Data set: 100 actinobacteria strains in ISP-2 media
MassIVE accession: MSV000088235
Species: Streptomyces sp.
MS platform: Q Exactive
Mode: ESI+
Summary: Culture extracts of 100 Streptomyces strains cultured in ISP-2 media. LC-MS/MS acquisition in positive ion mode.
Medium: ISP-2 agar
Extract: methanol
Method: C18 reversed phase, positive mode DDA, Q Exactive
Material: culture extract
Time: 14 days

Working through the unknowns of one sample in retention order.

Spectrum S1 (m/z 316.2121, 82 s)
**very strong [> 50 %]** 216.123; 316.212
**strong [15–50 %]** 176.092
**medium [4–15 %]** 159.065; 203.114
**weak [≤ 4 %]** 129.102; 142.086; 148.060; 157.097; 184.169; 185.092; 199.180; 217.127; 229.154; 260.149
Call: [M+H]+ of C16H29NO5; best candidate, uncertain: COC(=O)CCC(=O)OCCN1C(C)(C)CC(O)CC1(C)C. Estimated probability 0.62.
Chance of each structure for C16H29NO5 [M+H]+: COC(=O)CCC(=O)OCCN1C(C)(C)CC(O)CC1(C)C: 0.62; C=C(CC(=O)OC)OOCCN1C(C)(C)CC(O)CC1(C)C: 0.06; COC(=O)CCC(=O)OCCN1C(C)(C)CCC(O)C1(C)C: 0.03; none of these: 0.29
Peak formulas, by exact mass: 316.212: C16H30NO5+ (precursor); 216.123: C10H18NO4+; 176.092: C7H14NO4+; 159.065: C7H11O4+

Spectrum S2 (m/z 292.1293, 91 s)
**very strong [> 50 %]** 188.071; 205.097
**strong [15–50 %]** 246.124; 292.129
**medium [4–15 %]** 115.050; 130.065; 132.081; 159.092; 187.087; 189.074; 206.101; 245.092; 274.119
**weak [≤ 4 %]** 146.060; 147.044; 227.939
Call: Likely NC(CO)C(=O)NC(Cc1c[nH]c2ccccc12)C(=O)O or a close isomer (C14H17N3O4, [M+H]+). Class: Carboxylic acids and derivatives. Estimated probability 0.71.
Chance of each structure for C14H17N3O4 [M+H]+: NC(CO)C(=O)NC(Cc1c[nH]c2ccccc12)C(=O)O: 0.71; none of these: 0.29
Peak formulas, by exact mass: 292.129: C14H18N3O4+ (precursor); 274.119: C14H16N3O3+ loss of H2O; 246.124: C13H16N3O2+ loss of CH2O2; 245.092: C13H13N2O3+ loss of CH5NO; 205.097: C11H13N2O2+ loss of C3H5NO2; 188.071: C11H10NO2+; 187.087: C11H11N2O+; 159.092: C10H11N2+; 132.081: C9H10N+; 130.065: C9H8N+; 115.050: C4H7N2O2+

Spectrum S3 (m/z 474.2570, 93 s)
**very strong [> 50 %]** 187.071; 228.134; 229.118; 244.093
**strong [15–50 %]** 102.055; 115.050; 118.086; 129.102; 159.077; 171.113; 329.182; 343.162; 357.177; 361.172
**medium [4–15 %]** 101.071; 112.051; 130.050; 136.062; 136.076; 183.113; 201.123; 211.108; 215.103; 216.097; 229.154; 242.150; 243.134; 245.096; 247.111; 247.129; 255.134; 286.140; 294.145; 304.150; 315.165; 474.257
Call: Ion formula probably C20H36N5O8+. Estimated probability 0.80.
Peak formulas, by exact mass: 474.257: C20H36N5O8+ (precursor); 361.172: C14H25N4O7+; 357.177: C15H25N4O6+; 343.162: C14H23N4O6+; 329.182: C14H25N4O5+; 315.165: C13H23N4O5+; 304.150: C12H22N3O6+; 294.145: C14H20N3O4+; 286.140: C12H20N3O5+; 255.134: C12H19N2O4+; 247.129: C10H19N2O5+; 244.093: C9H14N3O5+; 243.134: C11H19N2O4+; 242.150: C11H20N3O3+; 229.154: C11H21N2O3+; 229.118: C10H17N2O4+; 228.134: C10H18N3O3+; 216.097: C8H14N3O4+; 215.103: C9H15N2O4+; 211.108: C10H15N2O3+; 201.123: C9H17N2O3+; 187.071: C7H11N2O4+; 183.113: C9H15N2O2+; 171.113: C8H15N2O2+; 159.077: C6H11N2O3+; 136.076: C8H10NO+; 136.062: C5H6N5+; 130.050: C5H8NO3+; 118.086: C5H12NO2+; 115.050: C4H7N2O2+; 112.051: C4H6N3O+; 102.055: C4H8NO2+; 101.071: C4H9N2O+

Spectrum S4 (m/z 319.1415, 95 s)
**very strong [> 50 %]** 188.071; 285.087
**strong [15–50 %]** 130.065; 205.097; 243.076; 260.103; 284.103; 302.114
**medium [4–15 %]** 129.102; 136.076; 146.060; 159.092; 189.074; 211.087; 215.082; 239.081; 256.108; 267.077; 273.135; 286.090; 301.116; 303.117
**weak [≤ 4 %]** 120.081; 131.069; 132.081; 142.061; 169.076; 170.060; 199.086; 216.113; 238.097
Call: Tentatively Asn-Trp, NC(=O)CC(N)C(=O)NC(Cc1c[nH]c2ccccc12)C(=O)O or a related isomer (C15H18N4O4, [M+H]+). Class: Carboxylic acids and derivatives. Estimated probability 0.53.
Chance of each structure for C15H18N4O4 [M+H]+: Asn-Trp, NC(=O)CC(N)C(=O)NC(Cc1c[nH]c2ccccc12)C(=O)O: 0.53; none of these: 0.47
Peak formulas, by exact mass: 302.114: C15H16N3O4+ loss of NH3; 284.103: C15H14N3O3+ loss of H2O + NH3; 273.135: C14H17N4O2+ loss of CH2O2; 260.103: C13H14N3O3+ loss of C2H5NO; 256.108: C14H14N3O2+ loss of CH5NO2; 243.076: C13H11N2O3+ loss of C2H8N2O; 239.081: C14H11N2O2+ loss of CH8N2O2; 215.082: C12H11N2O2+; 211.087: C13H11N2O+; 205.097: C11H13N2O2+; 188.071: C11H10NO2+; 159.092: C10H11N2+; 146.060: C9H8NO+; 136.076: C8H10NO+; 130.065: C9H8N+

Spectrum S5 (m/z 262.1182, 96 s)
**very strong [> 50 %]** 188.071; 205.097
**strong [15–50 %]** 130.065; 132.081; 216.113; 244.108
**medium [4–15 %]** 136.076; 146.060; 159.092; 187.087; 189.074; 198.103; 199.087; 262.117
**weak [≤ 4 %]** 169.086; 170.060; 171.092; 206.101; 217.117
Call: Tentatively Glycyl-tryptophan, NCC(=O)NC(Cc1c[nH]c2ccccc12)C(=O)O or a related isomer (C13H15N3O3, [M+H]+). Class: Carboxylic acids and derivatives. Estimated probability 0.67.
Chance of each structure for C13H15N3O3 [M+H]+: Glycyl-tryptophan, NCC(=O)NC(Cc1c[nH]c2ccccc12)C(=O)O: 0.67; none of these: 0.33
Peak formulas, by exact mass: 262.117: C13H16N3O3+ (precursor); 244.108: C13H14N3O2+ loss of H2O; 216.113: C12H14N3O+ loss of CH2O2; 205.097: C11H13N2O2+ loss of C2H3NO; 199.087: C12H11N2O+ loss of CH5NO2; 198.103: C12H12N3+ loss of CH2O2 + H2O; 188.071: C11H10NO2+ loss of C2H6N2O; 187.087: C11H11N2O+ loss of C2H5NO2; 159.092: C10H11N2+; 146.060: C9H8NO+; 136.076: C8H10NO+; 132.081: C9H10N+; 130.065: C9H8N+

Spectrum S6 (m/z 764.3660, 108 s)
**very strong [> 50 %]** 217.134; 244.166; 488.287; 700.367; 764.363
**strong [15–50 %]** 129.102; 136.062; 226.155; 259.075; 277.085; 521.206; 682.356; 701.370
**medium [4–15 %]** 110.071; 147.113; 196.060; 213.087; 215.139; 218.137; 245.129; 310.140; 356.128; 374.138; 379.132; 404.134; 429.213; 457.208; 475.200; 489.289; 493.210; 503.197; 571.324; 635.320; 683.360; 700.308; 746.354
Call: Likely formula C35H53N7O10S ([M+H]+, ion C35H54N7O10S+). Class: Polypeptides. This scan alone may not settle the call. Estimated probability 0.86.
Chance of each structure for C35H53N7O10S [M+H]+: CS(=O)CCC(NC(=O)C(N)CCC(=O)O)C(=O)N1CCCC1C(=O)NC(Cc1ccccc1)C(=O)N1CCCC1C(=O)NC(CCCCN)C(=O)O (in silico): 0.19; none of these: 0.81
Peak formulas, by exact mass: 764.363: C35H54N7O10S+ (precursor); 746.354: C35H52N7O9S+ loss of H2O; 521.206: C24H33N4O7S+; 245.129: C14H17N2O2+; 244.166: C11H22N3O3+; 226.155: C11H20N3O2+; 217.134: C13H17N2O+; 215.139: C10H19N2O3+; 213.087: C9H13N2O4+; 147.113: C6H15N2O2+; 136.062: C5H6N5+; 110.071: C5H8N3+

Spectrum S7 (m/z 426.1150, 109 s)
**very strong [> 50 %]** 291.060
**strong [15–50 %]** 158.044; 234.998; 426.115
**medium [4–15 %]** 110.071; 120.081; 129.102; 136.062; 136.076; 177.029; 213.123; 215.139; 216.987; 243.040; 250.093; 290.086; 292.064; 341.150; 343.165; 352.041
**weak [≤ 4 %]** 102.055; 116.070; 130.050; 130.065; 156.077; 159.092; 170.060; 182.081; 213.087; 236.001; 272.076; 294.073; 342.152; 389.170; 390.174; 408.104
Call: Likely formula C14H22N5O7P ([M+Na]+, ion C14H22N5NaO7P+). Class: Purine nucleotides. Estimated probability 0.97.
Chance of each structure for C14H22N5O7P [M+Na]+: B-Factor, CCCCOP(=O)(O)OC1C(CO)OC(n2cnc3c(N)ncnc32)C1O: 0.30; CCCCOP(=O)(O)OC1C(O)C(CO)OC1n1cnc2c(N)ncnc21 (in silico): 0.04; none of these: 0.66
Peak formulas, by exact mass: 426.115: C14H22N5NaO7P+ (precursor); 352.041: C10H12N5NaO6P+ loss of C4H10O; 136.076: C8H10NO+; 136.062: C5H6N5+; 120.081: C8H10N+; 110.071: C5H8N3+

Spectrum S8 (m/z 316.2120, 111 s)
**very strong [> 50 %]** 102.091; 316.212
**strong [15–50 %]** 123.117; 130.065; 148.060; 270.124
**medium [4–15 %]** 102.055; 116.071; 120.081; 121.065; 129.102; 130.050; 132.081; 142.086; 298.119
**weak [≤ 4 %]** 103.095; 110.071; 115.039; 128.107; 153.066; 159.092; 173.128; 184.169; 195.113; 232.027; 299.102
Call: Ion formula probably C16H30NO5+. Estimated probability 0.84.
Chance of each structure for C16H29NO5 [M+H]+: CC1(C)CC(OC(=O)CCCC(=O)O)CC(C)(C)N1CCO (in silico): 0.12; none of these: 0.88
Peak formulas, by exact mass: 316.212: C16H30NO5+ (precursor); 148.060: C5H10NO4+; 142.086: C7H12NO2+; 132.081: C9H10N+; 130.065: C9H8N+; 130.050: C5H8NO3+; 123.117: C9H15+; 121.065: C8H9O+; 120.081: C8H10N+; 116.071: C5H10NO2+; 102.091: C5H12NO+; 102.055: C4H8NO2+

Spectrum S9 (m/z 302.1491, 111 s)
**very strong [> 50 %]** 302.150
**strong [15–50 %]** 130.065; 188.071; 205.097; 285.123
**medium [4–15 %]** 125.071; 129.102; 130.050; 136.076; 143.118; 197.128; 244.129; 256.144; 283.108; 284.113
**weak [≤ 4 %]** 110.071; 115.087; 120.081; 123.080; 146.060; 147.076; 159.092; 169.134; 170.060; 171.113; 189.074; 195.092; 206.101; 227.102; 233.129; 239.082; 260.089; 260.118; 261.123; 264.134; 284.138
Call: Tentatively prolyltryptophan, O=C(O)C(Cc1c[nH]c2ccccc12)NC(=O)C1CCCN1 or a related isomer (C16H19N3O3, [M+H]+). Class: Carboxylic acids and derivatives. Estimated probability 0.57.
Chance of each structure for C16H19N3O3 [M+H]+: prolyltryptophan, O=C(O)C(Cc1c[nH]c2ccccc12)NC(=O)C1CCCN1: 0.57; none of these: 0.43
Peak formulas, by exact mass: 302.150: C16H20N3O3+ (precursor); 285.123: C16H17N2O3+ loss of NH3; 261.123: C14H17N2O3+ loss of C2H3N; 256.144: C15H18N3O+ loss of CH2O2; 233.129: C13H17N2O2+ loss of C3H3NO; 205.097: C11H13N2O2+ loss of C5H7NO; 197.128: C10H17N2O2+; 195.092: C13H11N2+; 188.071: C11H10NO2+; 159.092: C10H11N2+; 143.118: C7H15N2O+; 136.076: C8H10NO+; 130.065: C9H8N+; 130.050: C5H8NO3+; 125.071: C6H9N2O+; 120.081: C8H10N+; 115.087: C5H11N2O+

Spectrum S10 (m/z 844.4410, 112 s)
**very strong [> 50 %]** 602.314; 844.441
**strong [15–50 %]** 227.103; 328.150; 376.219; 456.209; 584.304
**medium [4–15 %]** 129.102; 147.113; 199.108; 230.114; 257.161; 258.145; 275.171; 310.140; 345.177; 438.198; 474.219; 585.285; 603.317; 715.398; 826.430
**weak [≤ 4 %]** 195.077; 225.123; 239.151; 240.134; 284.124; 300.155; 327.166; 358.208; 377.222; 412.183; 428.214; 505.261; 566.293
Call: Ion formula probably C36H62N9O14+. Estimated probability 0.68.
Peak formulas, by exact mass: 844.441: C36H62N9O14+ (precursor); 826.430: C36H60N9O13+ loss of H2O; 715.398: C31H55N8O11+; 275.171: C11H23N4O4+; 258.145: C11H20N3O4+; 257.161: C11H21N4O3+; 230.114: C9H16N3O4+; 227.103: C10H15N2O4+; 199.108: C9H15N2O3+; 147.113: C6H15N2O2+

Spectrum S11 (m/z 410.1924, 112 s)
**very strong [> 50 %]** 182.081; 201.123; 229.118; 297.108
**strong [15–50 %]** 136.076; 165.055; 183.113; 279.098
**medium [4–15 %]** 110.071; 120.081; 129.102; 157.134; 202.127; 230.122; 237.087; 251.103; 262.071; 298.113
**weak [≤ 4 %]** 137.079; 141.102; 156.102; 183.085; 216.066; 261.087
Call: Tentatively Ile-Asp-Tyr, CCC(C)C(N)C(=O)NC(CC(=O)O)C(=O)NC(Cc1ccc(O)cc1)C(=O)O or a related isomer (C19H27N3O7, [M+H]+). Class: Polypeptides. Estimated probability 0.51.
Peak formulas, by exact mass: 297.108: C13H17N2O6+; 279.098: C13H15N2O5+; 262.071: C13H12NO5+; 251.103: C12H15N2O4+; 237.087: C11H13N2O4+; 229.118: C10H17N2O4+; 201.123: C9H17N2O3+; 183.113: C9H15N2O2+; 182.081: C9H12NO3+; 165.055: C9H9O3+; 157.134: C8H17N2O+; 136.076: C8H10NO+; 120.081: C8H10N+; 110.071: C5H8N3+

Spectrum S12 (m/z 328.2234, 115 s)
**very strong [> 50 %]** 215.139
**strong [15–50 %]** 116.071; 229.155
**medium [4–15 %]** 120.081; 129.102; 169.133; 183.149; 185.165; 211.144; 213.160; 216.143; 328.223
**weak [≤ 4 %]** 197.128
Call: Tentatively CCC(C)C(NC(=O)C1CCCN1C(=O)C(N)C(C)C)C(=O)O or a related isomer (C16H29N3O4, [M+H]+). Estimated probability 0.52.
Chance of each structure for C16H29N3O4 [M+H]+: Ile-Pro-Val, CCC(C)C(N)C(=O)N1CCCC1C(=O)NC(C(=O)O)C(C)C: 0.28; Leu-Pro-Val, CC(C)CC(N)C(=O)N1CCCC1C(=O)NC(C(=O)O)C(C)C: 0.14; Diprotin B, CC(C)CC(NC(=O)C1CCCN1C(=O)C(N)C(C)C)C(=O)O: 0.08; CCC(C)C(NC(=O)C1CCCN1C(=O)C(N)C(C)C)C(=O)O: 0.06; none of these: 0.44
Peak formulas, by exact mass: 328.223: C16H30N3O4+ (precursor); 229.155: C11H21N2O3+ loss of C5H9NO; 215.139: C10H19N2O3+; 213.160: C11H21N2O2+; 211.144: C11H19N2O2+; 185.165: C10H21N2O+; 183.149: C10H19N2O+; 169.133: C9H17N2O+; 120.081: C8H10N+; 116.071: C5H10NO2+

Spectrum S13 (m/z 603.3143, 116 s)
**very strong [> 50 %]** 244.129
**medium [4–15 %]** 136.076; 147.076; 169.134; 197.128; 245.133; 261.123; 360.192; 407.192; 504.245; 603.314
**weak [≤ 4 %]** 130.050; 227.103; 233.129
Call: Likely CC(C)C(N)C(=O)N1CCCC1C(=O)NC(Cc1ccc(O)cc1)C(=O)N1CCCC1C(=O)NC(CCC(N)=O)C(=O)O or a close isomer (C29H42N6O8, [M+H]+). Class: Polypeptides. Estimated probability 0.77.
Chance of each structure for C29H42N6O8 [M+H]+: CC(C)C(N)C(=O)N1CCCC1C(=O)NC(Cc1ccc(O)cc1)C(=O)N1CCCC1C(=O)NC(CCC(N)=O)C(=O)O: 0.77; none of these: 0.23
Peak formulas, by exact mass: 603.314: C29H43N6O8+ (precursor); 504.245: C24H34N5O7+ loss of C5H9NO; 407.192: C19H27N4O6+; 360.192: C19H26N3O4+; 261.123: C14H17N2O3+; 244.129: C10H18N3O4+; 197.128: C10H17N2O2+; 169.134: C9H17N2O+; 147.076: C5H11N2O3+; 136.076: C8H10NO+

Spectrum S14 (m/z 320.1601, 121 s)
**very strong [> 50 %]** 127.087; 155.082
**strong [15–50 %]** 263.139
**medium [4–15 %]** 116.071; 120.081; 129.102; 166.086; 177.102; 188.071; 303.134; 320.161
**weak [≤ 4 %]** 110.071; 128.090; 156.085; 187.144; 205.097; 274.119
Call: Likely Gly-Pro-Phe, NCC(=O)N1CCCC1C(=O)NC(Cc1ccccc1)C(=O)O or a close isomer (C16H21N3O4, [M+H]+). Class: Polypeptides. Estimated probability 0.74.
Chance of each structure for C16H21N3O4 [M+H]+: Gly-Pro-Phe, NCC(=O)N1CCCC1C(=O)NC(Cc1ccccc1)C(=O)O: 0.74; none of these: 0.26
Peak formulas, by exact mass: 320.161: C16H22N3O4+ (precursor); 303.134: C16H19N2O4+ loss of NH3; 263.139: C14H19N2O3+ loss of C2H3NO; 188.071: C11H10NO2+; 177.102: C10H13N2O+; 166.086: C9H12NO2+; 155.082: C7H11N2O2+; 127.087: C6H11N2O+; 120.081: C8H10N+; 116.071: C5H10NO2+

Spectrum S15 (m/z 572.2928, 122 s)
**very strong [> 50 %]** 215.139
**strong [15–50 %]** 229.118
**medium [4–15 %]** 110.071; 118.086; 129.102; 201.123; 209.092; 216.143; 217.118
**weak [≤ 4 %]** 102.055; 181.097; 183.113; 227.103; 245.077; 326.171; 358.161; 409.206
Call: Likely formula C25H41N5O10 ([M+H]+, ion C25H42N5O10+). Estimated probability 0.89.
Peak formulas, by exact mass: 229.118: C10H17N2O4+; 217.118: C9H17N2O4+; 215.139: C10H19N2O3+; 209.092: C10H13N2O3+; 201.123: C9H17N2O3+; 118.086: C5H12NO2+; 110.071: C5H8N3+

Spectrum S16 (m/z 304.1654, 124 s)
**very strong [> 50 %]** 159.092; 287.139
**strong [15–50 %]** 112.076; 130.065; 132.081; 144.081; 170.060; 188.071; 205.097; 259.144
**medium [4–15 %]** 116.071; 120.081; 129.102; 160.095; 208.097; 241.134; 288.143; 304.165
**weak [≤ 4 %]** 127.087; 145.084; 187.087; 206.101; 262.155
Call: Tentatively tryptophylvaline, CC(C)C(NC(=O)C(N)Cc1c[nH]c2ccccc12)C(=O)O or a related isomer (C16H21N3O3, [M+H]+). Class: Carboxylic acids and derivatives. Estimated probability 0.55.
Chance of each structure for C16H21N3O3 [M+H]+: tryptophylvaline, CC(C)C(NC(=O)C(N)Cc1c[nH]c2ccccc12)C(=O)O: 0.55; Val-trp, CC(C)C(N)C(=O)NC(Cc1c[nH]c2ccccc12)C(=O)O: 0.11; none of these: 0.34
Peak formulas, by exact mass: 304.165: C16H22N3O3+ (precursor); 287.139: C16H19N2O3+ loss of NH3; 259.144: C15H19N2O2+ loss of CH3NO; 241.134: C15H17N2O+ loss of CH5NO2; 208.097: C11H14NO3+ loss of C5H8N2; 205.097: C11H13N2O2+ loss of C5H9NO; 188.071: C11H10NO2+; 170.060: C11H8NO+; 159.092: C10H11N2+; 144.081: C10H10N+; 132.081: C9H10N+; 130.065: C9H8N+; 120.081: C8H10N+; 116.071: C5H10NO2+; 112.076: C6H10NO+
